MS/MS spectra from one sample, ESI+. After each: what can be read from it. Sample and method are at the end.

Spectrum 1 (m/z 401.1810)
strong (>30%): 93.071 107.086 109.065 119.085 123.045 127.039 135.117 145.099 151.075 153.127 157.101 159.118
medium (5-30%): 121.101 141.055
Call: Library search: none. No formula scored well. Fragments with one fitting formula: 159.118 C12H15+, 157.101 C12H13+, 153.127 C10H17O+, 141.055 C7H9O3+, 135.117 C10H15+, 127.039 C6H7O3+, 123.045 C7H7O2+, 121.101 C9H13+, 119.085 C9H11+, 109.065 C7H9O+, 93.071 C7H9+. Elutes at 235 s.

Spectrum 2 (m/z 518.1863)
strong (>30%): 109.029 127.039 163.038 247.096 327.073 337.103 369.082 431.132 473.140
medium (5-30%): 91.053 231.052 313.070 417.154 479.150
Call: Ion formula probably C22H32NO13+. This ion alone may not settle the call. Elutes at 247 s.

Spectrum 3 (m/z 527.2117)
strong (>30%): 107.086 [C8H11+] 127.039 [C6H7O3+] 135.117 [C10H15+]
medium (5-30%): 93.072 97.029 [C5H5O2+] 109.029 [C6H5O2+] 133.102 [C10H13+] 136.121 145.049 [C6H9O4+] 213.041 231.049 243.141 261.147 525.233
Call: Ion formula probably C25H35O12+. Confidence 0.77. Elutes at 254 s.

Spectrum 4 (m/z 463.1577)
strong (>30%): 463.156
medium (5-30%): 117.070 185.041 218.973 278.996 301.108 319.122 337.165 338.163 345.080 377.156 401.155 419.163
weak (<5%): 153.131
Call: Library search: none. No formula scored well. Fragments with one fitting formula: 117.070 C9H9+. Elutes at 257 s.

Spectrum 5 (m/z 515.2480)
strong (>30%): 133.102 [C10H13+] 137.095 [C9H13O+] 191.144 [C13H19O+]
medium (5-30%): 107.087 127.039 [C6H7O3+] 134.106 135.079 143.122 145.050 [C6H9O4+] 149.132 [C11H17+] 158.095 163.143 173.131 192.146
Call: Ion C25H39O11+, likely [M+H]+ of C25H38O11; structure open. Confidence 0.83. Elutes at 259 s.
Ranked candidates for C25H38O11 [M+H]+: 0.09 CC1=CC(=O)CC(C)(C)C1C=CC(C)OC1OC(COC(=O)CC(C)(O)CC(=O)O)C(O)C(O)C1O (in silico); 0.07 CC1=CC(=O)CC(C)(C)C1C=CC(C)OC1OC(CO)C(O)C(OC(=O)CC(C)(O)CC(=O)O)C1O (in silico); 0.84 none of these

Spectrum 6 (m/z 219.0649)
strong (>30%): 149.060 [C9H9O2+] 177.055 [C10H9O3+]
medium (5-30%): 119.048 [C8H7O+] 134.036 147.044 [C9H7O2+] 163.074 165.057 178.058 191.073
Call: Ion C12H11O4+, likely [M+H]+ of C12H10O4; structure open. Confidence 0.70. Elutes at 268 s.
Ranked candidates for C12H10O4 [M+H]+: 0.07 1-(7-methylfuro[2,3-f][1,3]benzodioxol-6-yl)ethanone, CC(=O)c1oc2cc3c(cc2c1C)OCO3; 0.03 3,4,6,7-tetrahydropyrano[3,2-g]chromene-2,8-dione, O=C1CCc2cc3c(cc2O1)OC(=O)CC3; 0.90 none of these

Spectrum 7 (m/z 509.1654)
strong (>30%): 117.070 [C9H9+]
medium (5-30%): 91.055 [C7H7+] 115.054 [C9H7+] 118.074 225.089 243.102 [C15H15O3+] 261.112 [C15H17O4+]
weak (<5%): 109.029 127.039 [C6H7O3+] 129.069 [C10H9+] 139.038 [C7H7O3+] 155.088 213.091 244.106
Call: Ion formula probably C24H29O12+. Confidence 0.65. Elutes at 275 s.

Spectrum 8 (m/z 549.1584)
strong (>30%): 117.069 [C9H9+] 505.167 [C23H30NaO11+] 549.157 [precursor]
medium (5-30%): 115.053 118.074 185.041 [C6H10NaO5+] 387.092 [C16H19O11+] 395.097 [C18H19O10+] 405.117 [C20H21O9+] 431.078 [C15H20NaO13+] 443.171 463.155 487.156 [C23H28NaO10+] 506.172
Call: Ion formula probably C24H30NaO13+. Confidence 0.85. Elutes at 276 s.

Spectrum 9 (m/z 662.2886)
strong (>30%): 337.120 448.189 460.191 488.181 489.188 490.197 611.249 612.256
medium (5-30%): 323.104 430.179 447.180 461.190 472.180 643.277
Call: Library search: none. No formula scored well. Elutes at 289 s.

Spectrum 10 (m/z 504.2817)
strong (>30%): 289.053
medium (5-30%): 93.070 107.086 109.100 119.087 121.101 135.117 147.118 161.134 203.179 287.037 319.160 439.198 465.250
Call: Ion formula probably C24H42NO10+. This ion alone may not settle the call. Elutes at 296 s.

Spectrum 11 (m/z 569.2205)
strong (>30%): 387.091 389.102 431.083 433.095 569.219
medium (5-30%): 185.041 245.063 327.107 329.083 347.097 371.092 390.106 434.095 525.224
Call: Ion C25H38NaO13+, likely [M+Na]+ of C25H38O13; structure open. Elutes at 320 s.

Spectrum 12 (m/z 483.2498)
strong (>30%): 313.273 [C19H37O3+] 483.250 [precursor]
medium (5-30%): 81.074 98.984 148.997 [C2H7NaO4P+] 239.236 314.271 335.255 [C19H36NaO3+] 339.289 [C21H39O3+] 340.299 375.254 [C23H35O4+]
Call: Ion C23H41NaO7P+, likely [M+Na]+ of C23H41O7P; structure open. Confidence 0.81. Elutes at 430 s.
Ranked candidates for C23H41O7P [M+Na]+: 0.49 CCC=CCC=CCC=CCCCCCCCC(=O)OCC(O)COP(=O)(O)OCC; 0.51 none of these

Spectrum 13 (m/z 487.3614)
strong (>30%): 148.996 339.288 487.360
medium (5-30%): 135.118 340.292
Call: Ion formula probably C25H52NaO7+. This ion alone may not settle the call. Elutes at 478 s.

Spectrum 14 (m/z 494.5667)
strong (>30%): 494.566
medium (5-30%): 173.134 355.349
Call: Ion formula C34H72N+; adduct and structure open. This scan alone may not settle the call. Elutes at 506 s.

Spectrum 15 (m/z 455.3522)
strong (>30%): 107.085 [C8H11+] 119.085 [C9H11+] 121.102 [C9H13+] 125.097 [C8H13O+] 135.117 [C10H15+] 147.116 [C11H15+] 149.132 [C11H17+] 161.133 [C12H17+] 175.147 189.164 [C14H21+] 191.179 [C14H23+] 229.194 231.212 257.229
Call: Ion C30H47O3+, likely [M+H]+ of C30H46O3; structure open. Confidence 0.70. Elutes at 513 s.
Ranked candidates for C30H46O3 [M+H]+: 0.07 3-Hydroxy-11-ursen-28,13-olide, CC1CCC23CCC4(C)C5(C)CCC6C(C)(C)C(O)CCC6(C)C5C=CC4(OC2=O)C3C1C; 0.05 Abruslactone A, CC12CC(OC1=O)C1(C)CCC3(C)C(=CCC4C5(C)CCC(O)C(C)(C)C5CCC43C)C1C2; 0.88 none of these

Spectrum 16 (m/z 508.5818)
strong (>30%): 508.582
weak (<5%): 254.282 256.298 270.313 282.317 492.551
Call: Ion C35H74N+, likely [M]+ of C35H74N; structure open. Elutes at 554 s.

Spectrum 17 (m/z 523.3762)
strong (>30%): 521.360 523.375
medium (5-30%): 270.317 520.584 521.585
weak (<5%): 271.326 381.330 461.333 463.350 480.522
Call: Ion C32H52NaO4+, likely [M+Na]+ of C32H52O4; structure open. Elutes at 559 s.

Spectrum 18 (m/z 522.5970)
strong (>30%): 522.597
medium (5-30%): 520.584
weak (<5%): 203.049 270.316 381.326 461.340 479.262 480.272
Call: Ion formula C36H76N+; adduct and structure open. Elutes at 561 s.

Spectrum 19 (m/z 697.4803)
strong (>30%): 571.471 [C37H63O4+] 572.477 573.485
medium (5-30%): 121.101 [C9H13+] 135.117 [C10H15+] 183.042 [C5H12O5P+] 261.221 [C18H29O+] 311.257 [C19H35O3+] 335.258 [C21H35O3+] 574.489 575.503 [C37H67O4+] 599.503 [C39H67O4+] 600.505 601.515
Call: [M+H]+ of C39H69O8P; a weak lead is CCC=CCC=CCC=CCCCCCCCC(=O)OC(COC(=O)CCCCCCCC=CCCCCCC)COP(=O)(O)OCC or something close to it. Confidence 0.53. Elutes at 572 s.
Ranked candidates for C39H69O8P [M+H]+: 0.28 CCC=CCC=CCC=CCCCCCCCC(=O)OC(COC(=O)CCCCCCCC=CCCCCCC)COP(=O)(O)OCC; 0.06 CCC=CCC=CCC=CCCCCCCCCCC(=O)OC(COC(=O)CCCCCCCC=CCCCC)COP(=O)(O)OCC; 0.04 CCC=CCC=CCC=CCCCCCCCC(=O)OCC(COP(=O)(O)OCC)OC(=O)CCCCCCCC=CCCCCCC (in silico); 0.62 none of these

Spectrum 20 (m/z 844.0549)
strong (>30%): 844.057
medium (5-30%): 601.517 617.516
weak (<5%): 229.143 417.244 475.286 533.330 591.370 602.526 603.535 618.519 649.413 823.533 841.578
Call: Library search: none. No formula scored well. Elutes at 648 s.

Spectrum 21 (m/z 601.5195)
strong (>30%): 601.518 [precursor]
medium (5-30%): 81.071 [C6H9+] 93.069 95.086 [C7H11+] 109.102 [C8H13+] 121.099 123.116 [C9H15+] 133.097 135.116 [C10H15+] 151.150 263.234 265.254 [C18H33O+] 266.259 558.014
Call: Ion formula probably C39H69O4+. Elutes at 663 s.

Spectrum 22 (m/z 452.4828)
strong (>30%): 452.482 [precursor]
medium (5-30%): 228.232 [C14H30NO+]
weak (<5%): 200.201 [C12H26NO+] 256.265 [C16H34NO+] 284.294 [C18H38NO+] 449.201
Call: [M+H]+ of C30H61NO; a weak lead is N-hexadecyltetradecanamide, CCCCCCCCCCCCCCCCNC(=O)CCCCCCCCCCCCC or something close to it. Likely class: Fatty Acyls. Confidence 0.52. Elutes at 729 s.
Ranked candidates for C30H61NO [M+H]+: 0.36 N-hexadecyltetradecanamide, CCCCCCCCCCCCCCCCNC(=O)CCCCCCCCCCCCC; 0.33 N-octadecyldodecanamide, CCCCCCCCCCCCCCCCCCNC(=O)CCCCCCCCCCC; 0.11 N-tetradecylhexadecanamide, CCCCCCCCCCCCCCCC(=O)NCCCCCCCCCCCCCC; 0.20 none of these

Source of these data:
Source given for the study: food metagenome
Acquired on: maXis
Preparation in this study: Global FoodOmics ethanol extraction; C18 reversed-phase UHPLC; Bruker maXis Impact QTOF, positive polarity data-dependent LC-MS/MS.
Study design: Untargeted LC-MS/MS foodomics survey of many different foods (plants, meats, fish, teas, nuts) extracted with ethanol. Each sample is a different food item, so the design is a catalogue of food types rather than an intervention.
Extract: ethanol
Method: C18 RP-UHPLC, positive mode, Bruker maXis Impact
Setting: food
Material: fig
Food type: Fig_raw
Study: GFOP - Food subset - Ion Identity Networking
Keywords: GFOP, Food, FoodOmics, untargeted metabolomics
